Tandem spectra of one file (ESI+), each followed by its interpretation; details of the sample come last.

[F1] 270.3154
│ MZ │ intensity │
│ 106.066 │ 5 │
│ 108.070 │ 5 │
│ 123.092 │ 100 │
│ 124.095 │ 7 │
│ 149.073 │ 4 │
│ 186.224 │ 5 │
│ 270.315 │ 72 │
Best ion formula, uncertain: C18H40N+. This scan alone may not settle the call. Much of the strong signal is not assigned to this ion. RT 89 s.

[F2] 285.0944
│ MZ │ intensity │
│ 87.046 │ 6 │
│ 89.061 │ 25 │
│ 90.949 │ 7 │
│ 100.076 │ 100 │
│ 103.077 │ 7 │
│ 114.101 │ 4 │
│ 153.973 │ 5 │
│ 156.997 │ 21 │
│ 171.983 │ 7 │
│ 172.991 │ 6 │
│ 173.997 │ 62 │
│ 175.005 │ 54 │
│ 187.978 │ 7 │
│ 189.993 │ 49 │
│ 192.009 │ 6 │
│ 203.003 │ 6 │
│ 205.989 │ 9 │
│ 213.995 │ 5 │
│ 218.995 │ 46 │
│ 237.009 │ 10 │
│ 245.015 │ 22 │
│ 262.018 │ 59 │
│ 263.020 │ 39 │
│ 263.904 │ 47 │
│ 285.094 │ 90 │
Low-mass fragments fit 89.061 C4H9O2+, 87.046 C4H7O2+. Commonly read as 89.061 (polyethylene glycol unit), though other structures fit. Formula: undetermined. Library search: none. RT 75 s.

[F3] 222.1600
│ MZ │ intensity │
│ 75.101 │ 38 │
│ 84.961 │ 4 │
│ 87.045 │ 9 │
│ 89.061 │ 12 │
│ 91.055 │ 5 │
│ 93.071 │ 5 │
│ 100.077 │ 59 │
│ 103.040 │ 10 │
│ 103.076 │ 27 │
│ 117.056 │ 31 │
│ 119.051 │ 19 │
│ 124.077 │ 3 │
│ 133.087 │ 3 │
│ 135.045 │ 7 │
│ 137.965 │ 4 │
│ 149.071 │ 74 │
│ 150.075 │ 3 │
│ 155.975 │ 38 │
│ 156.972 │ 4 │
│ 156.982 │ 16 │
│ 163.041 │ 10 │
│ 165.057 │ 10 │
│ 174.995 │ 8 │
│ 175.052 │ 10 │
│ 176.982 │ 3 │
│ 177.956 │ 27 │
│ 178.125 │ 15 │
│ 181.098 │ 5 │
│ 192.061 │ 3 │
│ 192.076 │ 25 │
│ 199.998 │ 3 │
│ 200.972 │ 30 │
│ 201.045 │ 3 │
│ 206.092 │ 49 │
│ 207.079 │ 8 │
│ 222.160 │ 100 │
C12H20N3O+; most likely C12H19N3O as [M+H]+. No structure assigned. RT 83 s.

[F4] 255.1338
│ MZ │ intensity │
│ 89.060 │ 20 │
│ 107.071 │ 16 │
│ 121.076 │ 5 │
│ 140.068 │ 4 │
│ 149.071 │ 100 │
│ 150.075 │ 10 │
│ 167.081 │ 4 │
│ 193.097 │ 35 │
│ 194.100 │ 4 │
Tentatively Cc1ccc(NC(=O)OCCOCCO)cc1N or a related isomer (C12H18N2O4, [M+H]+). Estimated probability 0.51. RT 81 s.
Chance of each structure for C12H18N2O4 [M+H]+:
Cc1ccc(NC(=O)OCCOCCO)cc1N, p=0.39
Cc1ccc(N)cc1NC(=O)OCCOCCO, p=0.21
Cc1c(N)cccc1NC(=O)OCCOCCO, p=0.15
not listed, p=0.25
Peak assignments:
193.097 C10H13N2O2+ loss of C2H6O2
167.081 C8H11N2O2+ loss of C4H8O2
149.071 C8H9N2O+ loss of C4H10O3
121.076 C7H9N2+ loss of C5H10O4
107.071 C4H11O3+ loss of C8H8N2O
89.060 C4H9O2+ loss of C8H10N2O2

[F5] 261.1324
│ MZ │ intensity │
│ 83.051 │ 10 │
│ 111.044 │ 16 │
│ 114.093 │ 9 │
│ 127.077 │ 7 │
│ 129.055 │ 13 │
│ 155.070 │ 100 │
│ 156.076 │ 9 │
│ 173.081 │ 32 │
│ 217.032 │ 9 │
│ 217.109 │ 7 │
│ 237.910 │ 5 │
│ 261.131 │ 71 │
Reads as magnesium adduct ion (MgC12H19N3O2+). Estimated probability 0.65. RT 80 s.

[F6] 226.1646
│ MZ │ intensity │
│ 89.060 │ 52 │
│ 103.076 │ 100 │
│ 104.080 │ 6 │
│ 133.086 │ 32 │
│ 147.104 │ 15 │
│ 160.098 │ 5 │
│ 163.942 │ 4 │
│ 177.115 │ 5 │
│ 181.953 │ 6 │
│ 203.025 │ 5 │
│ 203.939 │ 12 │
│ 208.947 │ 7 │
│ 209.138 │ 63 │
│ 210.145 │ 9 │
[M+NH4]+ of C9H20O5, probably COCCOCCOCCOCCO. Estimated probability 0.81. RT 77 s.
Chance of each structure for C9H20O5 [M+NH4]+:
COCCOCCOCCOCCO, p=0.81
not listed, p=0.19
Peak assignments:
209.138 C9H21O5+ loss of NH3
177.115 C8H17O4+ loss of CH7NO
160.098 C7H14NO3+ loss of C2H10O2
147.104 C7H15O3+ (piece *CCOCCOCCOC)
103.076 C5H11O2+ (piece *CCOCCOC)
89.060 C4H9O2+ loss of C5H15NO3

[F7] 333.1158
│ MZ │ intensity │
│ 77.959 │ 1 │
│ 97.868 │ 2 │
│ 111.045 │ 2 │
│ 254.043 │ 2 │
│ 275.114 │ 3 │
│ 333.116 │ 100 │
Best ion formula, uncertain: C12H22NaO9+. This scan alone may not settle the call. Estimated probability 0.77. RT 93 s.
Chance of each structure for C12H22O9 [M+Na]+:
CC1OC(OC2C(O)COC(CO)C2O)C(O)C(O)C1O, p=0.11
CC1OC(OC2C(CO)OCC(O)C2O)C(O)C(O)C1O, p=0.04
not listed, p=0.85
Peak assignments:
333.116 C12H22NaO9+ precursor
111.045 C6H7O2+

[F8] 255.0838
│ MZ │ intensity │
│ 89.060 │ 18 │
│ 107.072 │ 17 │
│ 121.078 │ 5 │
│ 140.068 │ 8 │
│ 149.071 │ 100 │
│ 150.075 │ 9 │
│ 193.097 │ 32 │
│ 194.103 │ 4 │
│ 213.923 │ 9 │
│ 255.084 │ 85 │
Best ion formula, uncertain: C10H16NaO6+. Another ion of the same compound would help confirm this. Much of the strong signal is not assigned to this ion. RT 85 s.

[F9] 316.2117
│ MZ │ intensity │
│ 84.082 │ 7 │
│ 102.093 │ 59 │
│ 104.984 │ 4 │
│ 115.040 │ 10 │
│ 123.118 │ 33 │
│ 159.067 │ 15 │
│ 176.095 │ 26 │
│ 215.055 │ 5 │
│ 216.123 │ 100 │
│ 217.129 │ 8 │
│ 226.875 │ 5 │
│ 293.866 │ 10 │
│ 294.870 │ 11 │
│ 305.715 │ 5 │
Ranked ion formulas (unconfirmed): C16H30NO5+, score 0.60. Top candidate: [M+H]+ of C16H29NO5. Assuming C16H30NO5+: main product ions: 216.123 C10H18NO4+, 159.067 C7H11O4+, 123.118 C9H15+, 115.040 C5H7O3+, 102.093 C5H12NO+, 84.082 C5H10N+. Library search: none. RT 86 s.

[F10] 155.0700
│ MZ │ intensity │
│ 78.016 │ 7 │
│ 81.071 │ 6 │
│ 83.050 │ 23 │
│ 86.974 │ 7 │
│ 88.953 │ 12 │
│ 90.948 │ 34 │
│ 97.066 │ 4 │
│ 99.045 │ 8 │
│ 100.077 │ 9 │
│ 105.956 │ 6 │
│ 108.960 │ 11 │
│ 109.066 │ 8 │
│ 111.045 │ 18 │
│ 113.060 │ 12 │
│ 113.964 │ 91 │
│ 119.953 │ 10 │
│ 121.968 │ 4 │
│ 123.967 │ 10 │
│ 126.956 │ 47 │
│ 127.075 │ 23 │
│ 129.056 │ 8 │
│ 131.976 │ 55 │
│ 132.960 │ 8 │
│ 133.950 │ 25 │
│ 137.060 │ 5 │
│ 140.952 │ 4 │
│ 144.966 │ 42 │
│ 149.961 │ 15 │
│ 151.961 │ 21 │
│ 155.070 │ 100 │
Best ion formula, uncertain: C8H11O3+. Possibly formed in the source. Much of the strong signal is not assigned to this ion. RT 83 s.

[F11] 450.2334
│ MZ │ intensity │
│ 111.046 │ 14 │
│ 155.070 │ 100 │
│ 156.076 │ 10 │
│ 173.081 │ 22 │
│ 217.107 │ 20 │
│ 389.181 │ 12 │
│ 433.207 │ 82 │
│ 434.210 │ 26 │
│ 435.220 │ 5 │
[M+NH4]+ of C20H32O10, probably 1,4,7,14,17,20-hexaoxacyclohexacosane-8,13,21,26-tetrone, O=C1CCCCC(=O)OCCOCCOC(=O)CCCCC(=O)OCCOCCO1. Estimated probability 0.74. RT 84 s.
Chance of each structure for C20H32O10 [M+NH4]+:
1,4,7,14,17,20-hexaoxacyclohexacosane-8,13,21,26-tetrone, O=C1CCCCC(=O)OCCOCCOC(=O)CCCCC(=O)OCCOCCO1, p=0.74
not listed, p=0.26
Peak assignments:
433.207 C20H33O10+ loss of NH3
389.181 C18H29O9+ loss of C2H7NO
217.107 C10H17O5+
173.081 C8H13O4+
111.046 C6H7O2+

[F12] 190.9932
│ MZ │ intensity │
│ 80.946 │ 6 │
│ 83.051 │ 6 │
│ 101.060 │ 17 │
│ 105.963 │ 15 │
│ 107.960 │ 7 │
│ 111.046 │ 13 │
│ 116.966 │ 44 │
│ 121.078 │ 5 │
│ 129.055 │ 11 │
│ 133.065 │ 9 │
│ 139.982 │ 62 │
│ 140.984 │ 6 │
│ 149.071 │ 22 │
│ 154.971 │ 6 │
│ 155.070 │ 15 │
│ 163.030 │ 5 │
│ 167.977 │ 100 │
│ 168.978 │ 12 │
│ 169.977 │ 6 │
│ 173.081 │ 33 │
Likely inorganic or metal-containing ion. Estimated probability 0.80. RT 84 s.

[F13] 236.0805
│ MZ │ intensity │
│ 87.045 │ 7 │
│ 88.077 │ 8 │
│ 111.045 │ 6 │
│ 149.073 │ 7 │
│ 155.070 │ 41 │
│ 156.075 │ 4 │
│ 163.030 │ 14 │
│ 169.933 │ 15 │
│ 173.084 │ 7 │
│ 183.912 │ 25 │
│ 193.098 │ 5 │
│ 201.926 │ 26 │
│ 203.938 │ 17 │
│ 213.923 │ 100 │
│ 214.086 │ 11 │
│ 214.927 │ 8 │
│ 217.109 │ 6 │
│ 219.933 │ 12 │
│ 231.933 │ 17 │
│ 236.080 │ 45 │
Low-mass fragments fit 88.077 C4H10NO+, 87.045 C4H7O2+. Formula: undetermined. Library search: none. RT 78 s.

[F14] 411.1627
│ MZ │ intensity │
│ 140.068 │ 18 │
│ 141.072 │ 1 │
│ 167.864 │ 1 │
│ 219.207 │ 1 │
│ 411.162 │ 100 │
The ion is C18H28NaO9+. Another ion of the same compound would help confirm this. RT 93 s.

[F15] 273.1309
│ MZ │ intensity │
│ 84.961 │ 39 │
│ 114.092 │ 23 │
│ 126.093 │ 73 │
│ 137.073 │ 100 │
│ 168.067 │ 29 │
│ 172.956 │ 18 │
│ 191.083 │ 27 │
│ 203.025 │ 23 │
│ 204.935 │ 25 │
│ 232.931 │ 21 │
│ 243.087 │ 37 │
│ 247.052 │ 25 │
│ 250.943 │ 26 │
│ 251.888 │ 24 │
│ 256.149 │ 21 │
Best ion formula, uncertain: C11H22NaO6+. Another ion of the same compound would help confirm this. RT 87 s.

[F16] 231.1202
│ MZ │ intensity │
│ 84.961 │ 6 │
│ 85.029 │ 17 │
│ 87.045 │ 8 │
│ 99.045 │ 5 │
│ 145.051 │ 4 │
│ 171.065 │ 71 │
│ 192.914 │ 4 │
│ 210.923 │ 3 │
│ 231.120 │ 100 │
C9H20NaO5+; most likely C9H20O5 as [M+Na]+. No structure assigned. Estimated probability 0.73. RT 88 s.
Chance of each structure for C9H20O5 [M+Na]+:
COCCOCCOCCOCCO, p=0.32
not listed, p=0.68
Peak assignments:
231.120 C9H20NaO5+ precursor
171.065 C6H12NaO4+ loss of C3H8O
99.045 C5H7O2+ loss of C4H13NaO3
87.045 C4H7O2+ loss of C5H13NaO3
85.029 C4H5O2+ loss of C5H15NaO3

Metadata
Sample origin: Homo sapiens
Instrument: Q Exactive
Study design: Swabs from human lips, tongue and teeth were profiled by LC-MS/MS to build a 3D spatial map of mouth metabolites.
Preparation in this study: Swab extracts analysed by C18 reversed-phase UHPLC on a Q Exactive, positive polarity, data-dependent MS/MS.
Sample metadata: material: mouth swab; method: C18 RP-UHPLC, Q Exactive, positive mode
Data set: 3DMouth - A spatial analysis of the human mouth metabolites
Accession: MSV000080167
